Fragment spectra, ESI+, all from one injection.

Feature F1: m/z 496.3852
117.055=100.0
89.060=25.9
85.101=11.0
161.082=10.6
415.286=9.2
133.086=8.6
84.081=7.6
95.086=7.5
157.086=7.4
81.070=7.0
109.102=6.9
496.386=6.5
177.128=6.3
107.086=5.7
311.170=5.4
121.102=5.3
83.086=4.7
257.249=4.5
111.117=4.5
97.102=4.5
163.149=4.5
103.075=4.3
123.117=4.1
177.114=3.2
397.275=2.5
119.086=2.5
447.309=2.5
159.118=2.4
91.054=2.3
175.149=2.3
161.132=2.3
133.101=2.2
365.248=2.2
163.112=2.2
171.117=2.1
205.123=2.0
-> Peaks explained: 117.055 C5H9O3+, 89.060 C4H9O2+, 85.101 C6H13+. [M+NH4]+ of C25H50O8; a weak lead is CCCCCCCCCCCCOCCOCCOCCOCCOCCOCC(=O)OC or something close to it. Confidence 0.50. Elutes at 668 s.
Candidates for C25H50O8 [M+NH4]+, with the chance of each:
  0.27 CCCCCCCCCCCCOCCOCCOCCOCCOCCOCC(=O)OC
  0.73 not listed

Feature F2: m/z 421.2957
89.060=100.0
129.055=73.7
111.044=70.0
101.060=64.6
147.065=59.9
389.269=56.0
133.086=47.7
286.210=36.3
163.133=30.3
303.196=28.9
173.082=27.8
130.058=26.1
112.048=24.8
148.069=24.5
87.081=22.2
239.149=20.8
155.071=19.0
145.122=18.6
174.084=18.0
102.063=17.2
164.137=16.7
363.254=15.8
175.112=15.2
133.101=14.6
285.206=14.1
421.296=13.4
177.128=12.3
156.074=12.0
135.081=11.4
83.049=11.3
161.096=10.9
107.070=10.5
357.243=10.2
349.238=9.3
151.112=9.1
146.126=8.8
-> Losses from the precursor: CH4O to 389.269. Assigned ions: 389.269 C24H37O4+, 163.133 C8H19O3+, 147.065 C6H11O4+, 129.055 C6H9O3+, 111.044 C6H7O2+, 101.060 C5H9O2+. Tentative composition C25H41O5+. Confidence 0.61. Elutes at 664 s.

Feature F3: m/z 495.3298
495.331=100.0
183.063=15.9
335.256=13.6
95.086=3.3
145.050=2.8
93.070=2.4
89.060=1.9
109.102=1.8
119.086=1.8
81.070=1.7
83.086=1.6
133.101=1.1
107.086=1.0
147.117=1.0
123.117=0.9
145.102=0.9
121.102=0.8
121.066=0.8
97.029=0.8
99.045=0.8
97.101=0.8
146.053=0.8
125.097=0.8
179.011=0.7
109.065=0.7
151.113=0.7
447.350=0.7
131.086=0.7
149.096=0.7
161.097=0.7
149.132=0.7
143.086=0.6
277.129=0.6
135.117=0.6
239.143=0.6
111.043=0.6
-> Fragments: 335.256 C19H36NaO3+, 183.063 C7H12NaO4+, 145.050 C6H9O4+, 95.086 C7H11+. Ion C26H48NaO7+, likely [M+Na]+ of C26H48O7; structure open. Confidence 0.85. Elutes at 662 s.

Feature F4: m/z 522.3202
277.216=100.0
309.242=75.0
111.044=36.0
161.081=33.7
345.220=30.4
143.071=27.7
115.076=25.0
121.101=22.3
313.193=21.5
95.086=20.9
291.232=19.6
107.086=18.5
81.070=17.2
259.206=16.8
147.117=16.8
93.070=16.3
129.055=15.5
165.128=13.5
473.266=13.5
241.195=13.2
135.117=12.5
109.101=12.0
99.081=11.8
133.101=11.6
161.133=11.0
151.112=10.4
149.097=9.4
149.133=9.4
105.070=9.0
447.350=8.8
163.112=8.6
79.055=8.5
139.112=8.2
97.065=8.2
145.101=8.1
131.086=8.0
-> Low-mass fragments fit 161.081 C7H13O4+, 143.071 C7H11O3+, 111.044 C6H7O2+. Ranked ion formulas (unconfirmed): C25H49NO8P+ (score 0.41, explains 100%). Elutes at 664 s.

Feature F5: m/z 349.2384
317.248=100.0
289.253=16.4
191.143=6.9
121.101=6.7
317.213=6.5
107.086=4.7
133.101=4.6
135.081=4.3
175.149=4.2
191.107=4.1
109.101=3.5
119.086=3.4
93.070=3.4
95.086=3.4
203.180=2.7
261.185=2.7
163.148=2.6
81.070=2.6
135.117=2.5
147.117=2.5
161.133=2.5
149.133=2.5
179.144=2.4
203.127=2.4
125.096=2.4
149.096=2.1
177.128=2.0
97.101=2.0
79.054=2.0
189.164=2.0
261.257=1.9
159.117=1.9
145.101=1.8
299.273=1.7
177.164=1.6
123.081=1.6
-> Tentative composition C21H33O4+. A better scan would help confirm this. Elutes at 670 s.

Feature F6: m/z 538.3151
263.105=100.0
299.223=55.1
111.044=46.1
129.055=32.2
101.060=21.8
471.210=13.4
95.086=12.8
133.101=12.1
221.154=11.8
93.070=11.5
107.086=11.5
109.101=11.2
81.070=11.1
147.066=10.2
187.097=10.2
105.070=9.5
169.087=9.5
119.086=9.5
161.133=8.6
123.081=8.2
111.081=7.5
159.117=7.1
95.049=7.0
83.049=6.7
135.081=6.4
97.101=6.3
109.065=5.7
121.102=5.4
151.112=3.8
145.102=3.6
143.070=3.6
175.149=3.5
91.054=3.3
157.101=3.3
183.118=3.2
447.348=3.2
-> Tentative composition C30H45NNaO6+. This ion alone may not settle the call. Confidence 0.87. Elutes at 665 s.

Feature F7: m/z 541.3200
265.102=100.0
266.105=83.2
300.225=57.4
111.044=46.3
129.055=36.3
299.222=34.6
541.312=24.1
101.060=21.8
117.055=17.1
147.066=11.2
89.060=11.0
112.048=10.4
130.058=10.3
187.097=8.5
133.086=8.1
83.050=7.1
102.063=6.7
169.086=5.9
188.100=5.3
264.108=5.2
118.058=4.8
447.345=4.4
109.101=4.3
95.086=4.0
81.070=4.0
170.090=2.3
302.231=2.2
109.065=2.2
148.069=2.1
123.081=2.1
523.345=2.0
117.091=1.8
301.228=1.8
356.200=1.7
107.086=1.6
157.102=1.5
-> Low-mass fragments fit 129.055 C6H9O3+, 111.044 C6H7O2+, 101.060 C5H9O2+. Elutes at 663 s.

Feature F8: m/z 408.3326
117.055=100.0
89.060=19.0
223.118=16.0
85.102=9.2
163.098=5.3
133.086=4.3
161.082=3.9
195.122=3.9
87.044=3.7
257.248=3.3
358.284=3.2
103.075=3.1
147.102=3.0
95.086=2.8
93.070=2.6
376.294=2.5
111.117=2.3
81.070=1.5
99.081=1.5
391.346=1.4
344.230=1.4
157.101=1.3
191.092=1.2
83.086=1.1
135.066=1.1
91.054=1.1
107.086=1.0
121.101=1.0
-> Main product ions: 223.118 C9H19O6+, 117.055 C5H9O3+, 85.102 C6H13+. Likely methyl 2-[2-[2-(2-dodecoxyethoxy)ethoxy]ethoxy]acetate, CCCCCCCCCCCCOCCOCCOCCOCC(=O)OC or a close isomer (C21H42O6, [M+NH4]+). Confidence 0.72. Elutes at 671 s.
Candidates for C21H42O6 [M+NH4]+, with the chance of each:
  0.72 methyl 2-[2-[2-(2-dodecoxyethoxy)ethoxy]ethoxy]acetate, CCCCCCCCCCCCOCCOCCOCCOCC(=O)OC
  0.28 not listed

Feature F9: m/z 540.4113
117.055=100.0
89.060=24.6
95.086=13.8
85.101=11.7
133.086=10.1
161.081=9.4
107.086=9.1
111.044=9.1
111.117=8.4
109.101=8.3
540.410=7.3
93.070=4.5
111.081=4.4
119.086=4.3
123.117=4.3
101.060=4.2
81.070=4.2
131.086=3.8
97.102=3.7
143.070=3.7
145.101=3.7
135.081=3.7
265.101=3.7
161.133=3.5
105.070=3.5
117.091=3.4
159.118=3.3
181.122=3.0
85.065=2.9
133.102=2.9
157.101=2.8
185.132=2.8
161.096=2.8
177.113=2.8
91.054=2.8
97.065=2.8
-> Fragment formulas: 161.081 C7H13O4+, 133.086 C6H13O3+, 117.055 C5H9O3+, 95.086 C7H11+, 89.060 C4H9O2+, 85.101 C6H13+. [M+NH4]+ of C27H54O9; a weak lead is CCCCCCCCCCCCOCCOCCOCCOCCOCCOCCOCC(=O)OC or something close to it. Confidence 0.51. Elutes at 667 s.
Candidates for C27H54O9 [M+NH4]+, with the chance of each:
  0.51 CCCCCCCCCCCCOCCOCCOCCOCCOCCOCCOCC(=O)OC
  0.49 not listed

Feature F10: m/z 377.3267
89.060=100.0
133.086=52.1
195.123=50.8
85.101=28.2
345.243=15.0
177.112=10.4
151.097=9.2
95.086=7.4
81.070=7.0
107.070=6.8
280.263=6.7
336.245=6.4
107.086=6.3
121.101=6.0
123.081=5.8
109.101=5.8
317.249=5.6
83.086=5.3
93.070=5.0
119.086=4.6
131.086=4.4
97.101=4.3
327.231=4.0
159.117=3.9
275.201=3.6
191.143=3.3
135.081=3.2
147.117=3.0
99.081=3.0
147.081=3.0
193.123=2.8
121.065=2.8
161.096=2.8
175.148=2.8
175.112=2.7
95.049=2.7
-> Fragment formulas: 195.123 C8H19O5+, 151.097 C6H15O4+, 107.070 C4H11O3+, 95.086 C7H11+, 85.101 C6H13+, 81.070 C6H9+. [M+H]+ of C21H44O5; a weak lead is 2-[2-[2-(2-tridecoxyethoxy)ethoxy]ethoxy]ethanol, CCCCCCCCCCCCCOCCOCCOCCOCCO or something close to it. Confidence 0.60. Elutes at 661 s.
Candidates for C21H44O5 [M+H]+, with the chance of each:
  0.60 2-[2-[2-(2-tridecoxyethoxy)ethoxy]ethoxy]ethanol, CCCCCCCCCCCCCOCCOCCOCCOCCO
  0.40 not listed

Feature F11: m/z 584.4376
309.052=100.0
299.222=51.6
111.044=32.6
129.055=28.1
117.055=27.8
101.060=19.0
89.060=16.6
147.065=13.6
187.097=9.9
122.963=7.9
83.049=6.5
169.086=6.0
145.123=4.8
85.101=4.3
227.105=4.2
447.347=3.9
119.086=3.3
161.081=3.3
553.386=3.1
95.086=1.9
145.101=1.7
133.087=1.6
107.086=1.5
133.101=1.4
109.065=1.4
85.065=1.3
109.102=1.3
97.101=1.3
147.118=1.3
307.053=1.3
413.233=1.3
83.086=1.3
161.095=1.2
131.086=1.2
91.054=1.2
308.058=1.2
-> Ion C29H62NO10+, likely [M+NH4]+ of C29H58O10; structure open. A better scan would help confirm this. Confidence 0.76. Elutes at 666 s.
Candidates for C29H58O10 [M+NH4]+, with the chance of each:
  0.29 CCCCCCCCCCCCCOCCOCCOCCOCCOCCOCCOCCOCC(=O)O
  0.71 not listed

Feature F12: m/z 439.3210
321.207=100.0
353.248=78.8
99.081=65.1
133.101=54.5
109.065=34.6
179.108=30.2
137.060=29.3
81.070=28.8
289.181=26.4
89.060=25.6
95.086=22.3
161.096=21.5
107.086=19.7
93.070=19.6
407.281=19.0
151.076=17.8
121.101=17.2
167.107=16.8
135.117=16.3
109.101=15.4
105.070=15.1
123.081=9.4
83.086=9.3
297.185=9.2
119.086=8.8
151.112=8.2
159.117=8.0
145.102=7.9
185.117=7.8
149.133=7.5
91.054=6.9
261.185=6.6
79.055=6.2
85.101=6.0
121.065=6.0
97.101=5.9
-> Assigned ions: 353.248 C24H33O2+, 99.081 C6H11O+. Tentative composition C29H43O3+. Confidence 0.72. Elutes at 671 s.

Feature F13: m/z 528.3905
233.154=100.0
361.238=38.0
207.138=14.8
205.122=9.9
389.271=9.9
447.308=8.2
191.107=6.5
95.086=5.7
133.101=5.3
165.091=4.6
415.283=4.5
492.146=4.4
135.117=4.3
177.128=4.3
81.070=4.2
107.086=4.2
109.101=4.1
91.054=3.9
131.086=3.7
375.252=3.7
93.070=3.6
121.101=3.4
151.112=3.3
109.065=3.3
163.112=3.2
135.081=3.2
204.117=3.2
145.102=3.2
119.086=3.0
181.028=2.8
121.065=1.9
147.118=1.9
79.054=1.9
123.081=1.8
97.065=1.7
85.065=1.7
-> Tentative composition C29H54NO7+. This ion alone may not settle the call. Confidence 0.81. Elutes at 670 s.

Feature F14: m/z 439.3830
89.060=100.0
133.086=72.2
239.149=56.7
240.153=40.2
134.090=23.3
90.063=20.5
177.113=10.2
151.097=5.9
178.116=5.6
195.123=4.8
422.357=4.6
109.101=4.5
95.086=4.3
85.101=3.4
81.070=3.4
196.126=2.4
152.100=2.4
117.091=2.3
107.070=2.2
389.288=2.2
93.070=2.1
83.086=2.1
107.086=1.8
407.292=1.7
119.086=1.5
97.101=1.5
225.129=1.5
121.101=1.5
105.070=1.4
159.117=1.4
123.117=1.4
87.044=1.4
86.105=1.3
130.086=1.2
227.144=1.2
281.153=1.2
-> Tentative composition C23H52NO6+. The selected precursor is its M+1 isotope peak. Confidence 0.64. Elutes at 661 s.

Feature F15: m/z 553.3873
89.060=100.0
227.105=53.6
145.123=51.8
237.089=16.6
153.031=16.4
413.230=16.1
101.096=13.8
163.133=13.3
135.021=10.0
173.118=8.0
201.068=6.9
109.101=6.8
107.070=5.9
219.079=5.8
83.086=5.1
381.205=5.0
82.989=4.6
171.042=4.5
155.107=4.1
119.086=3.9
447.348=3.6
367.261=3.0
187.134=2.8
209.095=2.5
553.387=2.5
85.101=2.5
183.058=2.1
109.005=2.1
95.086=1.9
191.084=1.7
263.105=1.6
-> Low-mass fragments fit 145.123 C8H17O2+, 101.096 C6H13O+, 89.060 C4H9O2+. Ranked ion formulas (unconfirmed): C28H58O8P+ (score 0.29, explains 100%); C33H54NaO5+ (score 0.09, explains 100%). Elutes at 663 s.

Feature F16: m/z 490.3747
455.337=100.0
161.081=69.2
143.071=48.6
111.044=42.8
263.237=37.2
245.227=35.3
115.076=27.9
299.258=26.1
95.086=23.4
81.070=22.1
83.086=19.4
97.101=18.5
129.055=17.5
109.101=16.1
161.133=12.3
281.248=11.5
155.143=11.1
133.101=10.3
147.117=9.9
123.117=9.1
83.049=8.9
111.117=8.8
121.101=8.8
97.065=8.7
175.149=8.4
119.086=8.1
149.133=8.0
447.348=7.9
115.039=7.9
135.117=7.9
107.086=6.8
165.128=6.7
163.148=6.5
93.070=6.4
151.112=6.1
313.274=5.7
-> Losses from the precursor: H2O + NH3 to 455.337. Fragments: 455.337 C26H47O6+, 161.081 C7H13O4+. [M+NH4]+ of C26H48O7; a weak lead is CCCCCCCCC(O)C(CCCCCCCC(=O)OCC)OC(=O)CCCCC(=O)O or something close to it. Confidence 0.50. Elutes at 662 s.

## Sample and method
Source given for the study: environmental samples
Instrument: Q Exactive
Material: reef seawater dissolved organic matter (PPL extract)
Setting: coral reef, Moorea
Extract: solid-phase extraction (PPL)
Dataset: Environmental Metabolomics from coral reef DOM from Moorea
